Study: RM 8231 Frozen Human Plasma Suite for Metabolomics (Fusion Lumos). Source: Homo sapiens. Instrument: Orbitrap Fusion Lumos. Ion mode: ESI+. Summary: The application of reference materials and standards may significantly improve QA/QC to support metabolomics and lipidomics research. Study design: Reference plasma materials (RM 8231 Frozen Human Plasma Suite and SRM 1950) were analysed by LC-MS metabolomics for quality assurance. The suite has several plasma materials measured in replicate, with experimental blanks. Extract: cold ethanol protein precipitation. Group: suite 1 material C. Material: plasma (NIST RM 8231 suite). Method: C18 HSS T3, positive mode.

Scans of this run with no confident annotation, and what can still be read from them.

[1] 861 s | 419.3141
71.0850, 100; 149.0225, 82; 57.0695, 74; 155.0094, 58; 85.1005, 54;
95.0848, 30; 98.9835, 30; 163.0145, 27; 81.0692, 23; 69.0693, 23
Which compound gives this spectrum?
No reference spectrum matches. No formula scored well. Small ions: 95.0848 C7H11+, 85.1005 C6H13+, 81.0692 C6H9+, 71.0850 C5H11+, 69.0693 C5H9+, 57.0695 C4H9+.

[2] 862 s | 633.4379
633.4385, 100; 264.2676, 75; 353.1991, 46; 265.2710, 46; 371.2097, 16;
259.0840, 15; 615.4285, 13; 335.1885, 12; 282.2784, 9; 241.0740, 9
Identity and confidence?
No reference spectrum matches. No formula scored well.

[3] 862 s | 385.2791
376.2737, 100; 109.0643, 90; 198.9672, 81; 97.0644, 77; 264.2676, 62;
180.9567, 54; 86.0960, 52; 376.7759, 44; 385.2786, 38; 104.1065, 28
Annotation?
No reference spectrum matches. No formula scored well. Small ions: 109.0643 C7H9O+, 104.1065 C5H14NO+, 97.0644 C6H9O+, 86.0960 C5H12N+. Often a marker: 104.1065 (choline); isomers are possible.

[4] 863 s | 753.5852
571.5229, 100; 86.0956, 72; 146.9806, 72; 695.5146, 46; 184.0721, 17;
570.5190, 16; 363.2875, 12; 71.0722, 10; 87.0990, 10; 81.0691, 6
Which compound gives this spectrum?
Composition C41H83N2NaO6P+; not identified further.
Peak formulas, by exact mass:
  81.0691 C6H9+
  86.0956 C5H12N+
  146.9806 C2H5NaO4P+

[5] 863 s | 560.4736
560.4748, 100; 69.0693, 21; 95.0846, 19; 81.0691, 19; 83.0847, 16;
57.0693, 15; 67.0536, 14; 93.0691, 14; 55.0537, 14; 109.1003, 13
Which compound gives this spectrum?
Ion formula probably C36H63O4+. The selected precursor is its M+1 isotope peak.

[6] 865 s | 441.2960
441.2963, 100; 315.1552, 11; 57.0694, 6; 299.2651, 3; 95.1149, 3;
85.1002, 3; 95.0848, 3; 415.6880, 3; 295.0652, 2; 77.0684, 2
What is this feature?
Likely formula C26H42O4 ([M+Na]+, ion C26H42NaO4+).
Candidates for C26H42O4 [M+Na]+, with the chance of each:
  Diisononyl phthalate, CC(C)CCCCCCOC(=O)c1ccccc1C(=O)OCCCCCCC(C)C 49%
  bis(2,5-dimethylheptyl) benzene-1,2-dicarboxylate, CCC(C)CCC(C)COC(=O)c1ccccc1C(=O)OCC(C)CCC(C)CC 4%
  Bis(3,5,5-trimethylhexyl) phthalate, CC(CCOC(=O)c1ccccc1C(=O)OCCC(C)CC(C)(C)C)CC(C)(C)C 4%
  bis(2-ethylheptyl) benzene-1,2-dicarboxylate, CCCCCC(CC)COC(=O)c1ccccc1C(=O)OCC(CC)CCCCC 4%
  bis(4-methyloctyl) benzene-1,2-dicarboxylate, CCCCC(C)CCCOC(=O)c1ccccc1C(=O)OCCCC(C)CCCC 4%
  something else 35%
Peak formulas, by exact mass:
  57.0694 C4H9+
  85.1002 C6H13+
  95.0848 C7H11+
  315.1552 C17H24NaO4+ (loss of C9H18)
  441.2963 precursor

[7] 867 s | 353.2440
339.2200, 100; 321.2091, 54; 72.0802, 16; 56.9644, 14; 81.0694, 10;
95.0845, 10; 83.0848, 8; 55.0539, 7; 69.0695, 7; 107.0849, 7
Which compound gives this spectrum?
Composition C22H34NaO2+; not identified further. This ion alone may not settle the call. Some main peaks are unassigned, so the spectrum may be mixed.

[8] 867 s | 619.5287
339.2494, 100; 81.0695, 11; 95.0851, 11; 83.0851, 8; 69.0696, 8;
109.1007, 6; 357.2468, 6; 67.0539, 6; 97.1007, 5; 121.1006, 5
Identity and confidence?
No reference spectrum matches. No formula scored well. Small ions: 109.1007 C8H13+, 97.1007 C7H13+, 95.0851 C7H11+, 83.0851 C6H11+, 81.0695 C6H9+, 69.0696 C5H9+, 67.0539 C5H7+.
